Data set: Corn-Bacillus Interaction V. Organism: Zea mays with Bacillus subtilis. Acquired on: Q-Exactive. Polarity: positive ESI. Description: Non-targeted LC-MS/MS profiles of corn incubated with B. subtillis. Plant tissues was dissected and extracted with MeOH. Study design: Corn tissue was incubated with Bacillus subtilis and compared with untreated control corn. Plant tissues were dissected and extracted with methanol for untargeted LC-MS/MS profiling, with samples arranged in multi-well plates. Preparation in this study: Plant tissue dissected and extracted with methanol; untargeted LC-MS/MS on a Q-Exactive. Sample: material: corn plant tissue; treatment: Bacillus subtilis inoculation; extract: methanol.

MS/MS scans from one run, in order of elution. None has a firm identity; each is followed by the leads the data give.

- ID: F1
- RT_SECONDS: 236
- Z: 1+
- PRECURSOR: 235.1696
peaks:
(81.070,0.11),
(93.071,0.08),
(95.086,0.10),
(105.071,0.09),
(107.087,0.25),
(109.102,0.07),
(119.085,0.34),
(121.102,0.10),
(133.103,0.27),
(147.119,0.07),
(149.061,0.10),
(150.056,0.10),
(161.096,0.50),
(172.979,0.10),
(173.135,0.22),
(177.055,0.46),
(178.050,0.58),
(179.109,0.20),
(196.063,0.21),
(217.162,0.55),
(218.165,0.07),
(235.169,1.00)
The ion is C15H23O2+.

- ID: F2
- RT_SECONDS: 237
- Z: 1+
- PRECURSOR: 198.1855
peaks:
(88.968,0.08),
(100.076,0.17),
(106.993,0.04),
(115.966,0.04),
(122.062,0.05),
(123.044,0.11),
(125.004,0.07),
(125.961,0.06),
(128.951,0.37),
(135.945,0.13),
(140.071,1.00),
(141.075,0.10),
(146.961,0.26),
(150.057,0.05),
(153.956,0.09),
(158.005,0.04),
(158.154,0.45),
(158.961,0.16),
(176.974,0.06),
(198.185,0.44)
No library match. No confident formula. Low-mass fragments fit 158.154 C9H20NO+, 100.076 C5H10NO+.

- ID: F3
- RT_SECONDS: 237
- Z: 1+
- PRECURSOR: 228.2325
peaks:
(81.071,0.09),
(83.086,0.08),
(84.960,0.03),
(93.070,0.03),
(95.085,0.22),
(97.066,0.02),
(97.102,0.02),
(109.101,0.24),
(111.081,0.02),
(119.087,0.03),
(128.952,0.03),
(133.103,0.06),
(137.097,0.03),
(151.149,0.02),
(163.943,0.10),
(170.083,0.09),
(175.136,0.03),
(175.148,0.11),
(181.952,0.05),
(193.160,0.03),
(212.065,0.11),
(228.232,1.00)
Best ion formula, uncertain: C14H30NO+.
